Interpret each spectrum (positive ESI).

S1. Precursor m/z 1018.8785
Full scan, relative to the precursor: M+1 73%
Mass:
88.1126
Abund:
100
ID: Ion formula probably C66H116NO6+. Confidence 0.83. Elutes at 955 s. Collision energy 40.

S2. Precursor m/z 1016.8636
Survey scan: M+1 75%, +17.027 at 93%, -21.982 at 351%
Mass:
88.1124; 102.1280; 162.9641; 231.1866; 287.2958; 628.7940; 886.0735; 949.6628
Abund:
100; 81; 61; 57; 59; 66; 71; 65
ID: Ion formula probably C66H114NO6+. Elutes at 956 s. Collision energy 40.

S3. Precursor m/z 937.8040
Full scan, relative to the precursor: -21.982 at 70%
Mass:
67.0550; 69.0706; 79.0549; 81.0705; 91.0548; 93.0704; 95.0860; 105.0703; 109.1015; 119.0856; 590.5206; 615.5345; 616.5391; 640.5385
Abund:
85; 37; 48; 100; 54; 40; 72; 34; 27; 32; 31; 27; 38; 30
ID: Ion formula probably C60H106NO6+. Elutes at 956 s. Collision energy 40.

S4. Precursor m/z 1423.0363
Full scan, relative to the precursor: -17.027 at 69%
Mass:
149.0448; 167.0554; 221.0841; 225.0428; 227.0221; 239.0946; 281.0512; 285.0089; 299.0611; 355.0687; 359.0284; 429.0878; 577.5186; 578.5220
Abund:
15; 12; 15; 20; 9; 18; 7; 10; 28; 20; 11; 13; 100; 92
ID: Ion formula C77H150NO17P2+; adduct and structure open. Much of the strong signal is not assigned to this ion. Elutes at 956 s. Collision energy 40.

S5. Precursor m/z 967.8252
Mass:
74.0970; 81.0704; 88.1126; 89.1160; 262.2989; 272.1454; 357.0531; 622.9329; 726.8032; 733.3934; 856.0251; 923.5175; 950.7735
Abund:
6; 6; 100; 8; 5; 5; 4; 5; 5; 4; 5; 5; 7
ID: Fragments with one fitting formula: 88.1126 C5H14N+, 81.0704 C6H9+, 74.0970 C4H12N+. No confident formula. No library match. The spectrum may be mixed. Elutes at 956 s. Collision energy 40.

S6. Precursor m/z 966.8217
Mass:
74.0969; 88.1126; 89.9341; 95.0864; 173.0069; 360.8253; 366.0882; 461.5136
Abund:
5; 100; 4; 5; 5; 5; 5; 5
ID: Fragments with one fitting formula: 88.1126 C5H14N+, 74.0969 C4H12N+. No confident formula. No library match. The spectrum may be mixed. Elutes at 956 s. Collision energy 40.

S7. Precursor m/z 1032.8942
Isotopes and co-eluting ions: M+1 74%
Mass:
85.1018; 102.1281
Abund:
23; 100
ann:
C6H13+; -
ID: Ion formula probably C67H118NO6+. Class: Glycerolipids. Confidence 0.81. Elutes at 957 s. Collision energy 40.

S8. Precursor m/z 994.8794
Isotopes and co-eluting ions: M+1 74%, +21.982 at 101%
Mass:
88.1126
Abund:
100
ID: Ion formula probably C64H116NO6+. Confidence 0.74. Elutes at 957 s. Collision energy 40.

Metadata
Organism or sample type: Mus musculus
Instrument: Thermo Q Exactive Plus Orbitrap
Sample: genotype: Fgf21 floxed control (wild type); treatment: transverse aortic constriction; time: 2 weeks post-surgery; material: heart; method: positive ion mode, reversed phase C18; sample source: Heart
Project: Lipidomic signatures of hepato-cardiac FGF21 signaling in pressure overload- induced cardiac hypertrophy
